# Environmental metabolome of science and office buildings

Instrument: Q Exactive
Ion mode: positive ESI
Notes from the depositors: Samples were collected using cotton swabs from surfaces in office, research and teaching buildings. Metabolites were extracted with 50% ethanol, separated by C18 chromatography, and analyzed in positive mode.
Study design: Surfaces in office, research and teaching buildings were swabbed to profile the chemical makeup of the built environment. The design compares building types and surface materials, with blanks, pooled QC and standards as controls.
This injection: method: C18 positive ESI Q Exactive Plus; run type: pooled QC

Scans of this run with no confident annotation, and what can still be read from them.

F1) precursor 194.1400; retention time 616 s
83.060 25 C4H7N2+
89.060 66
110.071 46 C5H8N3+ loss of C4H8N2
111.092 50 C6H11N2+ loss of C3H5N3
112.087 47 C5H10N3+ loss of C4H6N2
125.060 40
136.087 71 C7H10N3+ loss of C2H6N2
150.102 24 C8H12N3+ loss of CH4N2
151.097 51 C7H11N4+ loss of C2H5N
152.118 31 C8H14N3+ loss of CH2N2
153.055 85
153.113 65 C7H13N4+ loss of C2H3N
177.113 40
194.140 100 C9H16N5+ precursor
Assignment: Ion formula probably C9H16N5+.

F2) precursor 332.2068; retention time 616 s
57.070 37 C4H9+
58.065 35 C3H8N+
71.086 14 C5H11+
89.059 16 C4H9O2+
91.054 68 C7H7+
95.085 19 C7H11+
107.086 13 C8H11+
113.059 12 C6H9O2+
149.060 100 C9H9O2+
239.891 12
240.268 17
267.887 44
290.903 45
291.204 18
Assignment: Ion formula probably C16H30NO6+. The call may need more than this one scan.

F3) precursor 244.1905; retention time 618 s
81.070 11 C6H9+
83.085 12 C6H11+
95.085 11 C7H11+
97.101 11 C7H13+
107.086 7 C8H11+
121.101 7 C9H13+
161.082 23
163.148 22 C12H19+ loss of CH7NO3
180.175 18 C12H22N+ loss of CH2O2 + H2O
181.159 13 C12H21O+ loss of CH5NO2
198.185 7 C12H24NO+ loss of CH2O2
202.109 30
220.119 20
226.180 100 C13H24NO2+ loss of H2O
Assignment: Ion C13H26NO3+, likely [M+H]+ of C13H25NO3; structure open.
Possible structures for C13H25NO3 [M+H]+ (probability): 13-amino-13-oxotridecanoic acid, NC(=O)CCCCCCCCCCCC(=O)O (in silico), p=0.13; 12-formamidododecanoic acid, O=CNCCCCCCCCCCCC(=O)O, p=0.03; other, p=0.84

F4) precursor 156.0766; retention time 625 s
69.045 38 C3H5N2+ loss of C3H5NO2
70.065 14 C4H8N+ loss of C2H2N2O2
72.081 14 C4H10N+ loss of C2N2O2
97.076 17 C5H9N2+ loss of CHNO2
98.047 35
98.096 14
110.071 100 C5H8N3+ loss of CH2O2
111.092 14
112.087 14 C5H10N3+ loss of CO2
114.091 67
114.103 27
115.050 13 C4H7N2O2+ loss of C2H3N
138.102 13
139.074 34 C6H9N3O+•
Assignment: [M+H]+ of C6H9N3O2; best candidate, uncertain: histidine, NC(Cc1c[nH]cn1)C(=O)O.
Possible structures for C6H9N3O2 [M+H]+ (probability): histidine, NC(Cc1c[nH]cn1)C(=O)O, p=0.56; other, p=0.44

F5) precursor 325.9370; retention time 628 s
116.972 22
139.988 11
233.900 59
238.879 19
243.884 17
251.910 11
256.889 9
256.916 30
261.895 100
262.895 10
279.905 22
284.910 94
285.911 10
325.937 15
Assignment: Likely inorganic or metal-containing ion.

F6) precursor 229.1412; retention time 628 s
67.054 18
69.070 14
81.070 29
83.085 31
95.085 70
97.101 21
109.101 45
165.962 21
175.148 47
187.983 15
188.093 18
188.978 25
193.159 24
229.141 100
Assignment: Not annotated.

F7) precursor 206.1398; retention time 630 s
73.065 91
97.076 41 C5H9N2+
111.092 40 C6H11N2+ loss of C4H5N3
112.087 33 C5H10N3+ loss of C5H6N2
122.071 34 C6H8N3+ loss of C4H8N2
124.087 47 C6H10N3+ loss of C4H6N2
125.082 100 C5H9N4+ loss of C5H7N
150.102 53 C8H12N3+ loss of C2H4N2
163.098 72 C8H11N4+ loss of C2H5N
165.113 69 C8H13N4+ loss of C2H3N
166.108 55 C7H12N5+ loss of C3H4
167.092 51
167.128 33 C8H15N4+ loss of C2HN
191.129 40
Assignment: Ion formula C10H16N5+; adduct and structure open. This scan alone may not settle the call.

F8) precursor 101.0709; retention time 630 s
56.050 11 C3H6N+ loss of CH3NO
58.029 4
58.065 7 C3H8N+ loss of HNCO
59.061 100 C2H7N2+ loss of C2H2O
60.045 14 C2H6NO+ loss of C2H3N
83.085 2
84.081 5
101.071 11 C4H9N2O+ precursor
Assignment: Ion C4H9N2O+, likely [M+H]+ of C4H8N2O; structure open.
